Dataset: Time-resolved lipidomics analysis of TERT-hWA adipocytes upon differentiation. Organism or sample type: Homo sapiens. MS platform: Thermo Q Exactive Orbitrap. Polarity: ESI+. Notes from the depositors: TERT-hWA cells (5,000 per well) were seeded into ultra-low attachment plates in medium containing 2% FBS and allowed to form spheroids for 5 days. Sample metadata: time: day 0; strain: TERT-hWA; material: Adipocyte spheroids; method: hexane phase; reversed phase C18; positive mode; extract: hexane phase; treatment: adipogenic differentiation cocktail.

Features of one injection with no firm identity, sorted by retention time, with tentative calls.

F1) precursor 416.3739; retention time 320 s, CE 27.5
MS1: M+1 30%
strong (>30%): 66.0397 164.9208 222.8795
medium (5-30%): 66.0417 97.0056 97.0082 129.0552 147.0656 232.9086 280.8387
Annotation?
Tentative composition C24H50NO4+. A better scan would help confirm this. Some main peaks are unassigned, so the spectrum may be mixed.

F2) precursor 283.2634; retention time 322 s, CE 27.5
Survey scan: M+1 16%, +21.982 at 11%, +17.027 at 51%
strong (>30%): 66.0196 89.0605 95.0862 [C7H11+] 109.1017 [C8H13+] 164.9209 283.2638 [precursor]
medium (5-30%): 81.0706 [C6H9+] 83.0863 [C6H11+] 97.1018 [C7H13+] 149.1331 [C11H17+]
Annotation?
C18H35O2+; most likely C18H34O2 as [M+H]+. No structure assigned.

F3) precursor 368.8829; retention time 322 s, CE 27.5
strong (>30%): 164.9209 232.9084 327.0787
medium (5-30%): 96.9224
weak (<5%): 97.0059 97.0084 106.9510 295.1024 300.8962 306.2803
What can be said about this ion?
Likely inorganic or metal-containing ion. The spectrum may be mixed.

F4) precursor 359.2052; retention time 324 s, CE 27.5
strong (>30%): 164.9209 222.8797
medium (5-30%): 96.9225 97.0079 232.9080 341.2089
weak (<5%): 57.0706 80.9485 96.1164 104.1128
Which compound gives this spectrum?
Tentative composition C21H28NO4+. What was isolated is the M+1 isotope of that ion. The spectrum may be mixed.

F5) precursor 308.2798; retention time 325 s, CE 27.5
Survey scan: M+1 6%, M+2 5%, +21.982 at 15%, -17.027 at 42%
strong (>30%): 85.1018 [C6H13+] 89.0604 151.0968 [C6H15O4+] 164.9209
medium (5-30%): 57.0708 [C4H9+] 71.0864 [C5H11+] 97.0057 97.0088 133.0862 222.8801
Best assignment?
C16H38NO4+; most likely C16H34O4 as [M+NH4]+. No structure assigned. Class: Organooxygen compounds.
Ranked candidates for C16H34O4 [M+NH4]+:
- 0.22 2-[2-(2-decoxyethoxy)ethoxy]ethanol, CCCCCCCCCCOCCOCCOCCO
- 0.16 2-[2-(2-decan-2-yloxyethoxy)ethoxy]ethanol, CCCCCCCCC(C)OCCOCCOCCO
- 0.03 2-[2-[2-(3-methylnonoxy)ethoxy]ethoxy]ethanol, CCCCCCC(C)CCOCCOCCOCCO
- 0.03 2-[2-(2-decan-3-yloxyethoxy)ethoxy]ethanol, CCCCCCCC(CC)OCCOCCOCCO
- 0.56 something else

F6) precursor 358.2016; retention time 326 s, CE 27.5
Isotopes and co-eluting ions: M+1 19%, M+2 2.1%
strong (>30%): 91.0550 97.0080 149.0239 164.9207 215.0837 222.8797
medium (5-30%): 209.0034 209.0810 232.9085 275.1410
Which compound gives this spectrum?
Tentative composition C21H28NO4+. A better scan would help confirm this. Some main peaks are unassigned, so the spectrum may be mixed.

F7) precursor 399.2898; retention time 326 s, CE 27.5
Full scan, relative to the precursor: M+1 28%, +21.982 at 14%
strong (>30%): 57.0708 [C4H9+] 285.1854 [C19H25O2+] 341.2481 [C23H33O2+]
medium (5-30%): 175.0158 229.1228 [C15H17O2+] 231.0785 399.2893 [precursor]
weak (<5%): 211.1121 [C15H15O+] 259.1698 [C17H23O2+] 291.1361
Identity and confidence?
Tentative composition C26H39O3+.

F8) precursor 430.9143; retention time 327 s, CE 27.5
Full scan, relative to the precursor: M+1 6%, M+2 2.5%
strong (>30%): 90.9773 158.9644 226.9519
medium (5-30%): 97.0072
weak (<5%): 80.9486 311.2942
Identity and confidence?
Reads as salt cluster ion (C6H6O12Na7+).
